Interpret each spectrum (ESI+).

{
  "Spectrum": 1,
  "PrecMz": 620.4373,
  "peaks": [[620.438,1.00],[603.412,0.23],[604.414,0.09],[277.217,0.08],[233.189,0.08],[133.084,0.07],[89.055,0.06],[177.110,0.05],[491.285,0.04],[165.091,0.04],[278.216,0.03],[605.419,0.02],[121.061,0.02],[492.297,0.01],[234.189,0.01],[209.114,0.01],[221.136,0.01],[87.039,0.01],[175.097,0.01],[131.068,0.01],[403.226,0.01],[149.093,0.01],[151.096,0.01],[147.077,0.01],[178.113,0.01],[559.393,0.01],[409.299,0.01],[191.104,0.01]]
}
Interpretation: [M+NH4]+ of C32H58O10; best candidate, uncertain: Igepal CA, CC(C)(C)CC(C)(C)c1ccc(OCCOCCOCCOCCOCCOCCOCCOCCOCCO)cc1. Retention time: 14.7 min.
Chance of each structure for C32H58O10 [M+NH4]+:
Igepal CA, CC(C)(C)CC(C)(C)c1ccc(OCCOCCOCCOCCOCCOCCOCCOCCOCCO)cc1: 59%
CCCCCCCCc1ccc(OCCOCCOCCOCCOCCOCCOCCOCCOCCO)cc1: 13%
other: 28%
Peak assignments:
620.438 precursor
603.412 C32H59O10+ (NH3 lost)
491.285 C24H43O10+
277.217 C18H29O2+
221.136 C10H21O5+
177.110 C8H17O4+
175.097 C8H15O4+
165.091 C10H13O2+

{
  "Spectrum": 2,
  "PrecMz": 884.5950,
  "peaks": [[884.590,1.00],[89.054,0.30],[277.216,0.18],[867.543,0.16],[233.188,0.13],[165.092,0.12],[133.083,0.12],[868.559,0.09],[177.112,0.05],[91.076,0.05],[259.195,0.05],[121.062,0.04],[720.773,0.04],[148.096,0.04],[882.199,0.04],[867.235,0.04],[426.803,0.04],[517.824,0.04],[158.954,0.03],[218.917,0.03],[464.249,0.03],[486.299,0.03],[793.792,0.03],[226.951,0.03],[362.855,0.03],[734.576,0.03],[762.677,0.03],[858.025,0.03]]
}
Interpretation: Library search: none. Formula: undetermined. Low-mass fragments fit 148.096 C6H14NO3+, 91.076 C4H11O2+. Retention time: 14.7 min.

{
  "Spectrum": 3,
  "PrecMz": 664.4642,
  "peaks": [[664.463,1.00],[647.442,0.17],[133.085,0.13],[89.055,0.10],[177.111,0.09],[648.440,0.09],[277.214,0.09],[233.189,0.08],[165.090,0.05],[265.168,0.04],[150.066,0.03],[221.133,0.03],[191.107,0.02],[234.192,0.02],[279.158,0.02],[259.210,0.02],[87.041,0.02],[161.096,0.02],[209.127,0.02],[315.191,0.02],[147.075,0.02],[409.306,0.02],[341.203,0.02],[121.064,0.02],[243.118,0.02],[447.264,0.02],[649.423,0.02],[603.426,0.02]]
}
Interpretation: Ion formula C34H66NO11+; adduct and structure open. Likely class: Benzene and substituted derivatives. A better scan would help confirm this. Retention time: 14.7 min.
Peak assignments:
664.463 precursor
279.158 C16H23O4+
277.214 C18H29O2+
221.133 C17H17+
191.107 C12H15O2+
177.111 C8H17O4+
165.090 C10H13O2+
161.096 C11H13O+
121.064 C8H9O+

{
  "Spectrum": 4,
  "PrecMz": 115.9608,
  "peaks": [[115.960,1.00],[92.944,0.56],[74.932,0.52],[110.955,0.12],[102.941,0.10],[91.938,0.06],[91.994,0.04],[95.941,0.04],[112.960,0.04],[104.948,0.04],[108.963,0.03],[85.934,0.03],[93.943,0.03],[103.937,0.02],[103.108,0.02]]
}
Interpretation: Likely inorganic or metal-containing ion. Retention time: 14.7 min.

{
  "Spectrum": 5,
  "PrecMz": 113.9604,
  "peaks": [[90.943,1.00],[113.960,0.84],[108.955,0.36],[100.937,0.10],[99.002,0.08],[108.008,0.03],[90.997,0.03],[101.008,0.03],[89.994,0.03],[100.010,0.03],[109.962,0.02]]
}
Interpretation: Likely inorganic or metal-containing ion. Retention time: 14.8 min.

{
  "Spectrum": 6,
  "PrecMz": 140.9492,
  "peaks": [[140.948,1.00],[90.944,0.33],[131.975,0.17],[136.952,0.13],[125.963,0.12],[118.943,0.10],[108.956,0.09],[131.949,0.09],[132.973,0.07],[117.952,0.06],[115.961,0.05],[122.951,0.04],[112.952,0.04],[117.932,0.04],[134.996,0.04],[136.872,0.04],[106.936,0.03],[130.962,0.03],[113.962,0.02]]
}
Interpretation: Likely inorganic or metal-containing ion. A better scan would help confirm this. Retention time: 14.8 min.

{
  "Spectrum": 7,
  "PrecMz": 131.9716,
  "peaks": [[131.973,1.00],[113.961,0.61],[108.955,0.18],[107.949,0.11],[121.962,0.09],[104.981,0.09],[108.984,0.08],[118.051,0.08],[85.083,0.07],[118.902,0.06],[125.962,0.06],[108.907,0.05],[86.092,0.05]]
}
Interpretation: Likely inorganic or metal-containing ion. A better scan would help confirm this. Retention time: 14.9 min.

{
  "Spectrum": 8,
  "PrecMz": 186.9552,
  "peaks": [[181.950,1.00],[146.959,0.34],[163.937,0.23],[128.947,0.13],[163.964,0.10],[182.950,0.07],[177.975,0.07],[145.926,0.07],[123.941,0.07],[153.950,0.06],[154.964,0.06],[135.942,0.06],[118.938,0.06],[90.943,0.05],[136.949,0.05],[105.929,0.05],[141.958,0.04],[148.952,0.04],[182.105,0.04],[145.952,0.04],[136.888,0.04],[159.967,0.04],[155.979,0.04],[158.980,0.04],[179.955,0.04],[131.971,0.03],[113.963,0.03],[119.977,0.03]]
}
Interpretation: Likely inorganic or metal-containing ion. Retention time: 14.9 min.

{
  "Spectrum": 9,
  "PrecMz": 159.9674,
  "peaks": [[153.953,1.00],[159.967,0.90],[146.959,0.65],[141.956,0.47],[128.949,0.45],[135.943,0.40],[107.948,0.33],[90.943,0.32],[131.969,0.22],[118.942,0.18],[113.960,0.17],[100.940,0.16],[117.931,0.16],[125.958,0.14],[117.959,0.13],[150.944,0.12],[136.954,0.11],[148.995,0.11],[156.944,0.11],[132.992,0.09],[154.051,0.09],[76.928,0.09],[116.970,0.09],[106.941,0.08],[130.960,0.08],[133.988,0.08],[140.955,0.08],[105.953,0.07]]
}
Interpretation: Likely inorganic or metal-containing ion. Retention time: 14.9 min.

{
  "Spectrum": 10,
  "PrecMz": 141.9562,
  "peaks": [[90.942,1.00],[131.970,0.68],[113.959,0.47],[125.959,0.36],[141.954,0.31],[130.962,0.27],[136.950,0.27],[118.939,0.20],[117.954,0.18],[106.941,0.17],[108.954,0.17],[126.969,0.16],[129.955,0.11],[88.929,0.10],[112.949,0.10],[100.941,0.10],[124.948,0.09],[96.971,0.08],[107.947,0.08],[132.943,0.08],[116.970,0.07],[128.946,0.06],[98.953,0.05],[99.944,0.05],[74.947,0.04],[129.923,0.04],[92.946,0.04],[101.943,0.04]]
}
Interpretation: Likely inorganic or metal-containing ion. Retention time: 14.9 min.

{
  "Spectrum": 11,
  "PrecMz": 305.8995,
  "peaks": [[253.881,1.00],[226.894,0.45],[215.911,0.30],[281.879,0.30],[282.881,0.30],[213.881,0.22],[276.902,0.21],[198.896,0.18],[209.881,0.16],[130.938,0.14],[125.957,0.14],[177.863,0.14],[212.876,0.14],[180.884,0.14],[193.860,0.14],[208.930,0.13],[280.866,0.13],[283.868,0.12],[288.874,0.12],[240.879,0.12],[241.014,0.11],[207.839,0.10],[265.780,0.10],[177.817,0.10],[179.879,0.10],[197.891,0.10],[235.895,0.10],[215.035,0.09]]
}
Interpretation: Likely inorganic or metal-containing ion. A better scan would help confirm this. Retention time: 14.9 min.

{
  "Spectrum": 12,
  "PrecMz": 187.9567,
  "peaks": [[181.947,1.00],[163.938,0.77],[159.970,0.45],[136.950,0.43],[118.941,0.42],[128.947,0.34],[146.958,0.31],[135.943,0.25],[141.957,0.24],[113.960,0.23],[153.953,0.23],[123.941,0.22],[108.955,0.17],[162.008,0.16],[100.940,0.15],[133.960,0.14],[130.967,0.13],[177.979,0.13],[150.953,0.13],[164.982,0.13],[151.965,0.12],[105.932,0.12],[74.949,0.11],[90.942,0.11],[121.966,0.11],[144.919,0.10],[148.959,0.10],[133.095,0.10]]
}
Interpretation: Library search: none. Formula: undetermined. Losses from the precursor: CH2O2 + H2O to 123.941. Retention time: 15.0 min.

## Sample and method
Species: Citrus sinensis
Acquired on: maXis 4G
Extract: ethanol (100%)
Material: leaf
Data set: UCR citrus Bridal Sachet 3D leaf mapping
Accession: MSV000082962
